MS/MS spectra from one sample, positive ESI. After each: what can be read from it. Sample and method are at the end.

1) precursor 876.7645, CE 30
563.4919 100
591.5037 78
95.0854 70 C7H11+
577.4816 65 C36H65O5+
109.1013 54 C8H13+
589.5079 48
121.1012 45 C9H13+
123.1171 41 C9H15+
603.5188 41 C35H71O7+
149.1328 39 C11H17+
135.1169 36 C10H15+
97.1012 31 C7H13+
561.4868 31 C36H65O4+
279.2319 28 C18H31O2+
617.5414 25
107.0854 24 C8H11+
601.5234 21
265.2530 21 C18H33O+
93.0695 20 C7H9+
575.5066 19
111.1166 19 C8H15+
147.1170 19 C11H15+
What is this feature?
Composition C54H102NO7+; not identified further. Class: Glycerolipids. Estimated probability 0.99. Elutes at 19.8 min.

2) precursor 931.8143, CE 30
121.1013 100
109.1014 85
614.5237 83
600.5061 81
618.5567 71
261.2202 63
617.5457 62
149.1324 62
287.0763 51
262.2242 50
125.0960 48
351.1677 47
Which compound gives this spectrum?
Composition C58H108NO7+; not identified further. Class: Glycerolipids. The selected precursor is its M+1 isotope peak. Estimated probability 0.91. The spectrum may be mixed. Elutes at 19.8 min.

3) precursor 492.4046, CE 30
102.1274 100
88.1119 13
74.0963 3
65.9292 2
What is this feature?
Tentative composition C30H54NO4+. Estimated probability 0.80. Elutes at 19.8 min.

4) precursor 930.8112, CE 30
617.5488 100 C40H73O4+
109.1012 84 C8H13+
599.5052 77
613.5206 71
121.1015 60 C9H13+
261.2222 59
149.1324 54 C11H17+
107.0856 52 C8H11+
135.1168 52 C10H15+
131.0860 52 C10H11+
133.1008 51 C10H13+
119.0856 47 C9H11+
117.0701 41 C9H9+
611.4928 38
610.4910 33
326.2796 32
325.2716 32
173.1325 31 C13H17+
287.2367 29 C20H31O+
251.2365 27 C17H31O+
147.1180 27
151.1482 25 C11H19+
Annotation?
Tentative composition C58H108NO7+. The spectrum may be mixed. Elutes at 19.8 min.

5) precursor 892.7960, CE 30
589.5173 100 C38H69O4+
95.0853 74 C7H11+
577.5184 70 C37H69O4+
575.5010 57 C37H67O4+
109.1008 49 C8H13+
587.5042 48
121.1008 45 C9H13+
573.4780 44
107.0855 40 C8H11+
135.1166 39 C10H15+
572.4715 36
119.0856 31 C9H11+
105.0698 30 C8H9+
131.0857 24 C10H11+
97.1012 23 C7H13+
133.1014 20 C10H13+
561.4886 20
201.1645 20
159.1170 20 C12H15+
601.5174 20
123.1169 19 C9H15+
571.4719 18
What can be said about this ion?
Tentative composition C55H106NO7+. Elutes at 19.8 min.

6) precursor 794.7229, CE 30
88.1119 100 C5H14N+
184.0735 6
563.5024 6 C36H67O4+
517.7349 4
132.1369 4
205.9209 4
109.1015 4 C8H13+
121.1011 4 C9H13+
129.0874 4
What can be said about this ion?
Tentative composition C49H96NO6+. Estimated probability 0.53. Elutes at 19.8 min.

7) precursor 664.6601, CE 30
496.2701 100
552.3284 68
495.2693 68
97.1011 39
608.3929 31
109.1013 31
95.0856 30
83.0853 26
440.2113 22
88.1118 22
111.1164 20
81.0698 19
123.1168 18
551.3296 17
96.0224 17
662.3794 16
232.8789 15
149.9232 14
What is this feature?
Tentative composition C43H86NO3+. This scan alone may not settle the call. Much of the strong signal is not assigned to this ion. Elutes at 19.8 min.

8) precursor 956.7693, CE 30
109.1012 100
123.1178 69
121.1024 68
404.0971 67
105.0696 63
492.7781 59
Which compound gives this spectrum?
Tentative composition C62H102NO6+. Elutes at 19.8 min.

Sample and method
Species: Caenorhabditis elegans
Instrument: Thermo Orbitrap ID-X Tribrid
Genotype: wild type
Medium: NGM plates with OP50, 51 mM NaCl
Material: whole worms (day 1 adults)
Time: day 1 adult
Method: positive mode lipidomics, C18
Run details: sample source: C.Elegans tissue
Dataset: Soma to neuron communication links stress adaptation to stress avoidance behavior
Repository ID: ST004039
